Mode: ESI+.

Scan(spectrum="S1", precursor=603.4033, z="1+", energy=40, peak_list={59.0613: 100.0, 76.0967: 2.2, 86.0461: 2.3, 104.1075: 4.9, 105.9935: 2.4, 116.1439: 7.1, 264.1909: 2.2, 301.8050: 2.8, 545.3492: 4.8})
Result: By mass alone: 116.1439 C7H18N+, 59.0613 C2H7N2+. No formula scored well. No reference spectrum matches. RT 1.5 min.

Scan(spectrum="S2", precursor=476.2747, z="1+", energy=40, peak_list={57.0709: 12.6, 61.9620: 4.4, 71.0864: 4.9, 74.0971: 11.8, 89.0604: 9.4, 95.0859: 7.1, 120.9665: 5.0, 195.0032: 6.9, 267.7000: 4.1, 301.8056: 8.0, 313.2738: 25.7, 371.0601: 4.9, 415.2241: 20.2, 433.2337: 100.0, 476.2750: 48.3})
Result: Main product ions: 433.2337 C19H39NaO7P+, 415.2241 C19H37NaO6P+, 57.0709 C4H9+. A weak lead: LPE 16:0, C21H44NO7P, [M+Na]+. Confidence 0.58. RT 1.5 min.

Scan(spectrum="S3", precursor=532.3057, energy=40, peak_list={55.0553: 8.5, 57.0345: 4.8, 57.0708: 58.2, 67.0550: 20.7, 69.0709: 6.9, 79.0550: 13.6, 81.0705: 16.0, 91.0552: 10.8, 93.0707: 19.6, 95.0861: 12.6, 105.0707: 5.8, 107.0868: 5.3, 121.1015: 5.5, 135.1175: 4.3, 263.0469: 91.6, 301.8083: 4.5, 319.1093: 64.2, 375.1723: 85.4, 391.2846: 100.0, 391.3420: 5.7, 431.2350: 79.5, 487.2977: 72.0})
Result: Best ion formula, uncertain: C26H47NO8P+. This scan alone may not settle the call. The spectrum may be mixed. RT 1.6 min.

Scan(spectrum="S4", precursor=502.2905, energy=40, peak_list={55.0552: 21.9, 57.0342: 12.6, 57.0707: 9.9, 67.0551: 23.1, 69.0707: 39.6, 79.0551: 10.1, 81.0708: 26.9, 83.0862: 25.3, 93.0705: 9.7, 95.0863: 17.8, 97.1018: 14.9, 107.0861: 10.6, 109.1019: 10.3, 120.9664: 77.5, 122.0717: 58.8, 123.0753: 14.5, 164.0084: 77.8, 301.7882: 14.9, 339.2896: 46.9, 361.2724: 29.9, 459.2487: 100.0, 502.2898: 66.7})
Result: Mass differences fit C2H8NO4P to 361.2724. By mass alone: 122.0717 C6H8N3+, 83.0862 C6H11+, 81.0708 C6H9+, 69.0707 C5H9+, 67.0551 C5H7+. No formula scored well. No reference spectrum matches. RT 1.6 min.

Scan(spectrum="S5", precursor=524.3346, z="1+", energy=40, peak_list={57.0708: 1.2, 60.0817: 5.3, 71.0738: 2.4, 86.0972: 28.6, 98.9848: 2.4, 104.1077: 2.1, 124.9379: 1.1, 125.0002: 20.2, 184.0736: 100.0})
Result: Fragments: 184.0736 C5H15NO4P+, 125.0002 C2H6O4P+, 86.0972 C5H12N+. Ion C25H51NO8P+, likely [M+H]+ of C25H50NO8P; structure open. Likely class: Glycerophospholipids. Confidence 0.82. RT 1.6 min.

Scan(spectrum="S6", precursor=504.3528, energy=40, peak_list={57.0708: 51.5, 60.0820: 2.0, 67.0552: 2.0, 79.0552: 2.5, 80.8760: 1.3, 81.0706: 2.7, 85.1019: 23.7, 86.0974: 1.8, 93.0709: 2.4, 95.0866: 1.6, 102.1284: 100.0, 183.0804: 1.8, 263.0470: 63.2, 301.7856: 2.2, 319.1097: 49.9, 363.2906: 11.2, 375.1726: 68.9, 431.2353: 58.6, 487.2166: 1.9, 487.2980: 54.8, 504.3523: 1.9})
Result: By mass alone: 102.1284 C6H16N+, 85.1019 C6H13+, 57.0708 C4H9+. No formula scored well. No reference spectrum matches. The spectrum may be mixed. RT 1.6 min.

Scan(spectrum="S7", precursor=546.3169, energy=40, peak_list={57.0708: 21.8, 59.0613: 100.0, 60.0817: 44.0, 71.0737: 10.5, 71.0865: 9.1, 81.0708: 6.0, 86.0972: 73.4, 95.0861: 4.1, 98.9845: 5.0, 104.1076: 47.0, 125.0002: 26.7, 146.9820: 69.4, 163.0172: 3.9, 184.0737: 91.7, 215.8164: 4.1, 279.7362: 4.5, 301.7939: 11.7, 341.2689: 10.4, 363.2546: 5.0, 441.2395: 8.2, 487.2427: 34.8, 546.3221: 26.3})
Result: Ion formula C25H50NNaO8P+; adduct and structure open. Likely class: Glycerophospholipids. Another ion of the same compound would help confirm this. Confidence 0.98. RT 1.6 min.

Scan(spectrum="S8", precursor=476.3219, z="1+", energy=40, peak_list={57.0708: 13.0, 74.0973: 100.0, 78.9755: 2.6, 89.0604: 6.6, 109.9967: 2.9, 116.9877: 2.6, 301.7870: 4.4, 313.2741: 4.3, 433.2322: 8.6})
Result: Ranked ion formulas (unconfirmed): C24H46NO8+ 0.54. Under C24H46NO8+: fragment formulas: 89.0604 C4H9O2+, 57.0708 C4H9+. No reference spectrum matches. RT 1.6 min.

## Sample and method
Organism: Homo sapiens
MS platform: Thermo Q Exactive HF hybrid Orbitrap
Study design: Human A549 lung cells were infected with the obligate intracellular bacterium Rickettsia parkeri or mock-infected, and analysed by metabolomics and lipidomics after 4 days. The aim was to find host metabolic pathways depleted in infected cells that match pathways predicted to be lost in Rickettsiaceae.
This injection: treatment: mock infection (DMEM only); time: 4 days; strain: A549; material: A549 cells
Data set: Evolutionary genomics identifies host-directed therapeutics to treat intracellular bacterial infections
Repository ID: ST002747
